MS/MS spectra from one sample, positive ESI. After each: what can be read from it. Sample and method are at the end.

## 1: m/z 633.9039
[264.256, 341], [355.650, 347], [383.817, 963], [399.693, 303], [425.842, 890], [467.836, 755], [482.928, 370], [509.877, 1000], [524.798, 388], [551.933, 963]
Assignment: Likely inorganic or metal-containing ion. Eluted at 43.5 min.

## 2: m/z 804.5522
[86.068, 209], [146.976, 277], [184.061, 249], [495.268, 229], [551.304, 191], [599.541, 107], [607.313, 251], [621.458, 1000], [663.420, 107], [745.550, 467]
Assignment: Tentative composition C44H80NNaO8P+. Eluted at 43.5 min.

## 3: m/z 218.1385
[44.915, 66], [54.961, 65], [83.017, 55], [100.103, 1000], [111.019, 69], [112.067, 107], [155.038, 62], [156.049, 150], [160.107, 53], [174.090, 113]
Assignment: Tentative composition C10H20NO4+. Much of the strong signal is not assigned to this ion. Eluted at 43.5 min.

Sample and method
Sample origin: Homo sapiens
Mass spectrometer: Orbitrap Eclipse
Method: MS/MS in quadrupole linear ion trap
Material: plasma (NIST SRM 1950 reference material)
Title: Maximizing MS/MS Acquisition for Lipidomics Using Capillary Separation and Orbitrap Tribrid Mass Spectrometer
Tags: lipidomics, nanoLC, tribrid instrument
MassIVE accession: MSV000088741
